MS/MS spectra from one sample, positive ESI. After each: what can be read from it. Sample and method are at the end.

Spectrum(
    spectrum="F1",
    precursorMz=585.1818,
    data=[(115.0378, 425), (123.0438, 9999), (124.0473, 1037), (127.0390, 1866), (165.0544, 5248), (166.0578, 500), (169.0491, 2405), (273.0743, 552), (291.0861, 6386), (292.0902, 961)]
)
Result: [M+H]+ of C26H32O15; a weak lead is 3-hydroxyphloretin 2'-O-xylosylglucoside, O=C(CCc1ccc(O)c(O)c1)c1c(O)cc(O)cc1OC1OC(COC2OCC(O)C(O)C2O)C(O)C(O)C1O or something close to it. Class: Flavonoids. Confidence 0.52. Eluted at 3.2 min.
Assigned peaks: 291.0861 C15H15O6+ | 169.0491 C8H9O4+ | 165.0544 C9H9O3+ | 127.0390 C6H7O3+ | 123.0438 C7H7O2+ | 115.0378 C5H7O3+

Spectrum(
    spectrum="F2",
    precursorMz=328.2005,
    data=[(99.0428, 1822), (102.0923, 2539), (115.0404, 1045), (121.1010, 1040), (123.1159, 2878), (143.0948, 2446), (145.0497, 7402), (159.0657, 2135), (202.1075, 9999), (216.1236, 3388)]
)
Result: Low-mass fragments fit 121.1010 C9H13+. Eluted at 3.2 min.

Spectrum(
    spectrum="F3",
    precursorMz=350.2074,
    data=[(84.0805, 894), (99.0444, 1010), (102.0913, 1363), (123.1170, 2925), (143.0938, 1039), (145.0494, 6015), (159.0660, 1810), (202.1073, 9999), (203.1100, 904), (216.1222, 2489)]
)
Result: Formula candidates: C18H28N3O4+, score 0.58. If right, neutral C18H27N3O4, [M+H]+. Under C18H28N3O4+: assigned ions: 216.1222 C10H18NO4+, 202.1073 C9H16NO4+, 159.0660 C7H11O4+, 145.0494 C6H9O4+, 123.1170 C9H15+, 102.0913 C5H12NO+, 99.0444 C5H7O2+, 84.0805 C5H10N+. Eluted at 3.2 min.

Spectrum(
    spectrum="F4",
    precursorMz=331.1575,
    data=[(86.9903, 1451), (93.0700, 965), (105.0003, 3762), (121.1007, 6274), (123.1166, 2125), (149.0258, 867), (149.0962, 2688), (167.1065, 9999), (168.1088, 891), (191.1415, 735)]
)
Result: Low-mass fragments fit 149.0962 C10H13O+, 123.1166 C9H15+, 121.1007 C9H13+, 93.0700 C7H9+. Formula candidates: C16H27O5S+, score 0.36. Eluted at 3.3 min.

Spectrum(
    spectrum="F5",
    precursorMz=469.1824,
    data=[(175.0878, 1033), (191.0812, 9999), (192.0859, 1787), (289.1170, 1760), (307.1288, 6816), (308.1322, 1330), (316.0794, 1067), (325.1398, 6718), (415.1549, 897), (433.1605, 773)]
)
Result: Best ion formula, uncertain: C21H29N2O10+. Confidence 0.85. Eluted at 3.3 min.
Assigned peaks: 433.1605 C21H25N2O8+ | 325.1398 C15H21N2O6+ | 316.0794 C13H16O9+• | 307.1288 C15H19N2O5+ | 289.1170 C15H17N2O4+ | 191.0812 C10H11N2O2+

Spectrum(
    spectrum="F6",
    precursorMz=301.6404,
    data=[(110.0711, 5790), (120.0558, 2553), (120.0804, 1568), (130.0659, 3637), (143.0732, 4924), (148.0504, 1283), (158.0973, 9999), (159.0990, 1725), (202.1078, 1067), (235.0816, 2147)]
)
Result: Unassigned. Eluted at 3.2 min.

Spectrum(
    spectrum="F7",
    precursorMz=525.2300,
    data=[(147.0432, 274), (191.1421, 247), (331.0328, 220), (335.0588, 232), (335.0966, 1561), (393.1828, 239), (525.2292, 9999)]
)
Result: Ion C24H38NaO11+, likely [M+Na]+ of C24H38O11; structure open. A better scan would help confirm this. Confidence 0.89. Eluted at 3.3 min.
Candidates for C24H38O11 [M+Na]+, with the chance of each: CC1=C(C=CC(C)OC2OC(COC3OCC(O)C(O)C3O)C(O)C(O)C2O)C(C)(C)CC(=O)C1 0.12 | CC(=O)C=CC1=C(C)CC(OC2OC(COC3OCC(O)(CO)C3O)C(O)C(O)C2O)CC1(C)C 0.04 | CC(=O)C=CC1=C(C)C(OC2OC(COC3OC(CO)C(O)C3O)C(O)C(O)C2O)CCC1(C)C 0.03 | none of these 0.81
Assigned peaks: 525.2292 C24H38NaO11+ precursor | 335.0966 C13H19O10+ | 335.0588 C10H16NaO11+ | 191.1421 C13H19O+ | 147.0432 C9H7O2+

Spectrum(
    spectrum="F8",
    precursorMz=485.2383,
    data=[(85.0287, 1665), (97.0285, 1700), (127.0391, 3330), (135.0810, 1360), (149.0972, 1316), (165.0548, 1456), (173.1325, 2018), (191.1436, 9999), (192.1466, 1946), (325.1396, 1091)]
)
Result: Composition C24H37O10+; not identified further. A better scan would help confirm this. Confidence 0.96. Eluted at 3.3 min.
Assigned peaks: 191.1436 C13H19O+ | 173.1325 C13H17+ | 165.0548 C9H9O3+ | 135.0810 C9H11O+ | 127.0391 C6H7O3+ | 97.0285 C5H5O2+ | 85.0287 C4H5O2+

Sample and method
Source given for the study: food metagenome
Mass spectrometer: maXis
Material: food and beverage
Extract: ethanol
Method: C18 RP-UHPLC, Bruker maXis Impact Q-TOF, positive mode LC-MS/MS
Title: Global Foodomics dataset 3500
